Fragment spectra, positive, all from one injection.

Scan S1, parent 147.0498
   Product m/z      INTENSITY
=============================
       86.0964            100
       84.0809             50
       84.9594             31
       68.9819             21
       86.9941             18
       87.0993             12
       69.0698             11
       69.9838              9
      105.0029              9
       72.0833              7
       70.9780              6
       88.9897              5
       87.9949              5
Unknown. tR 0.2 min.

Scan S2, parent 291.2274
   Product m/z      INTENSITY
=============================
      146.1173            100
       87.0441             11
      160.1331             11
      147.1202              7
Best ion formula, uncertain: C14H31N2O4+. tR 0.3 min.
Peaks: 160.1331: C8H18NO2+ | 146.1173: C7H16NO2+ | 87.0441: C4H7O2+

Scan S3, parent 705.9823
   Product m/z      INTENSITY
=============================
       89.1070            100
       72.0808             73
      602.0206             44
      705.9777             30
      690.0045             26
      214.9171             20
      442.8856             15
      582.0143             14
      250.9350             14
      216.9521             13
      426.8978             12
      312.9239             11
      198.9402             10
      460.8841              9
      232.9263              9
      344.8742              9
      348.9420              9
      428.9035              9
By mass alone: 89.1070 C4H13N2+, 72.0808 C4H10N+. tR 0.2 min.

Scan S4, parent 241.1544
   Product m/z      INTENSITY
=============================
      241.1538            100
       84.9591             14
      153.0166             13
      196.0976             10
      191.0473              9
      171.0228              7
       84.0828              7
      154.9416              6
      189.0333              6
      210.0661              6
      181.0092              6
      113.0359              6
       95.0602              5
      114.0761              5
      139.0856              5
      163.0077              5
Best ion formula, uncertain: C12H21N2O3+. This scan alone may not settle the call. tR 0.3 min.

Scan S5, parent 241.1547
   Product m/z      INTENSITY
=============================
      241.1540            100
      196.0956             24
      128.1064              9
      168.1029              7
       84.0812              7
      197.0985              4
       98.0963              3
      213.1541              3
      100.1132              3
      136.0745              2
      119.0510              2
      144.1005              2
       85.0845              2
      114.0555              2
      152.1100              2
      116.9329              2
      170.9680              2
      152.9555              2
Ion C12H21N2O3+, likely [M+H]+ of C12H20N2O3; structure open. This scan alone may not settle the call. tR 0.8 min.
Peaks: 241.1540: precursor | 196.0956: C10H14NO3+ loss of C2H7N | 136.0745: C8H10NO+ | 128.1064: C7H14NO+ | 114.0555: C5H8NO2+ | 98.0963: C6H12N+ | 84.0812: C5H10N+

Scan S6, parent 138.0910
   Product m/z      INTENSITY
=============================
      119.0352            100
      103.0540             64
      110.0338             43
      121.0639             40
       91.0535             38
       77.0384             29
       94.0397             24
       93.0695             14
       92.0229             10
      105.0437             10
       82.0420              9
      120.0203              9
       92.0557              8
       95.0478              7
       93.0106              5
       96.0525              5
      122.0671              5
Ion formula C8H12NO+; adduct and structure open. tR 0.5 min.

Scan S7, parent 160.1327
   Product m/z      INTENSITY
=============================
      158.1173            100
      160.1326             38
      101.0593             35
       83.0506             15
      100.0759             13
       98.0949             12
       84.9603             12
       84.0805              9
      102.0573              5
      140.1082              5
Ion formula C8H18NO2+; adduct and structure open. This scan alone may not settle the call. tR 0.3 min.

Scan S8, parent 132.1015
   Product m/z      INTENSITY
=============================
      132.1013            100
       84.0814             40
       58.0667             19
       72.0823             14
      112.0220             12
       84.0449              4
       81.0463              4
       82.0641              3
Ion formula C6H14NO2+; adduct and structure open. This scan alone may not settle the call. tR 0.3 min.

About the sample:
Source: Acinonyx jubatus
Mass spectrometer: maXis
Health: healthy
Method: C18 positive ESI maXis
Time: Day 8
Material: feces
Treatment: diet change to new meat diet
Project: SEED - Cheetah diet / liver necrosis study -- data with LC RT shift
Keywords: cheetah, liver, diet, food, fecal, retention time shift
